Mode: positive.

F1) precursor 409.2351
81.0705 27 = C6H9+,
83.0861 17 = C6H11+,
95.0860 23 = C7H11+,
98.9847 24 = H4O4P+,
121.1015 23 = C9H13+,
135.1169 16 = C10H15+,
149.0234 55 = C8H5O3+,
155.0105 55 = C3H8O5P+,
237.2214 20 = C16H29O+ (C3H9O6P lost),
311.2580 100 = C19H35O3+ (H3PO4 lost)
Tentatively the lipid LPA 16:1 (C19H37O7P, [M+H]+). (p = 0.54). Elutes at 617 s.

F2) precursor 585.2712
159.1169 3,
439.2127 5,
453.2310 6,
479.2796 3,
497.2884 8,
505.2578 12 = C29H35N3O5+•,
523.2681 4,
541.2814 100 = C32H37N4O4+ (CO2 lost),
567.2578 5,
585.2695 46 = C33H37N4O6+ precursor
Likely formula C33H36N4O6 ([M+H]+, ion C33H37N4O6+). (p = 0.74). Elutes at 624 s.

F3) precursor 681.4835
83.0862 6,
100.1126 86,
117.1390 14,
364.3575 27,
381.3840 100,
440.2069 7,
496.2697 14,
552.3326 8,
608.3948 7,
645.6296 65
Composition C42H67NO4P+; not identified further. What was isolated is the M+1 isotope of that ion. Elutes at 755 s.

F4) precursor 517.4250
85.1018 77 = C6H13+,
99.1170 4,
113.1329 4 = C8H17+,
149.0235 100 = C8H5O3+,
167.0342 6 = C8H7O4+,
181.0491 2,
364.0941 3,
402.1265 3,
433.4356 2,
511.8799 3
Ion formula probably C33H57O4+. (p = 0.62). Elutes at 691 s.

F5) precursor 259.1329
133.1015 18,
157.1012 32 = C12H13+ (C4H6O3 lost),
159.1171 24 = C12H15+ (C4H4O3 lost),
171.1172 33 = C13H15+ (C3H4O3 lost),
185.1325 33 = C14H17+ (C2H2O3 lost),
199.1482 39,
213.1280 20 = C15H17O+ (CH2O2 lost),
213.1635 29,
241.1599 41,
259.1334 100 = C16H19O3+ precursor
Composition C16H19O3+; not identified further. (p = 0.99). Elutes at 610 s.

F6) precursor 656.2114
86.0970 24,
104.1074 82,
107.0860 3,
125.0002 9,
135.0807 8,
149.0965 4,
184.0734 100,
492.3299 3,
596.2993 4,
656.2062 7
Low-mass fragments fit 135.0807 C9H11O+, 104.1074 C5H14NO+, 86.0970 C5H12N+. Often a marker: 104.1074 (choline); isomers are possible. Candidate ion formulas, none certain: C29H39NO14P+ (score 0.23, explains 90%). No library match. Elutes at 598 s.

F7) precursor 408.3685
85.0653 16 = C5H9O+,
87.0447 69 = C4H7O2+,
89.0603 20,
99.0809 35 = C6H11O+,
103.0394 49 = C4H7O3+,
103.0759 19 = C5H11O2+,
149.0238 14,
163.0966 100 = C7H15O4+,
191.0915 26,
209.1020 50
[M+NH4]+ of C22H46O5; a weak lead is 2-[2-[2-(2-tetradecoxyethoxy)ethoxy]ethoxy]ethanol, CCCCCCCCCCCCCCOCCOCCOCCOCCO or something close to it. A better scan would help confirm this. (p = 0.59). Elutes at 655 s.
Ranked candidates for C22H46O5 [M+NH4]+: 59% 2-[2-[2-(2-tetradecoxyethoxy)ethoxy]ethoxy]ethanol, CCCCCCCCCCCCCCOCCOCCOCCOCCO; 41% none of these

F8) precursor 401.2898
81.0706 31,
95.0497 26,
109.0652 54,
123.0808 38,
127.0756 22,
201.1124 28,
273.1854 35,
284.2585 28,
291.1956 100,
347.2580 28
Losses from the precursor: 3 H2O to 347.2580. Low-mass fragments fit 127.0756 C7H11O2+, 123.0808 C8H11O+, 109.0652 C7H9O+, 95.0497 C6H7O+, 81.0706 C6H9+. No confident formula. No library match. Elutes at 585 s.

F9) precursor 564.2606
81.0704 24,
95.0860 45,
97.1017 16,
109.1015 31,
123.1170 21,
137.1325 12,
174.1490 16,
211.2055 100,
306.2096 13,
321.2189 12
Low-mass fragments fit 174.1490 C9H20NO2+, 137.1325 C10H17+, 123.1170 C9H15+, 109.1015 C8H13+, 97.1017 C7H13+, 95.0860 C7H11+, 81.0704 C6H9+. No confident formula. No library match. Elutes at 614 s.

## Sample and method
Source given for the study: environmental samples
Acquired on: Q Exactive
Preparation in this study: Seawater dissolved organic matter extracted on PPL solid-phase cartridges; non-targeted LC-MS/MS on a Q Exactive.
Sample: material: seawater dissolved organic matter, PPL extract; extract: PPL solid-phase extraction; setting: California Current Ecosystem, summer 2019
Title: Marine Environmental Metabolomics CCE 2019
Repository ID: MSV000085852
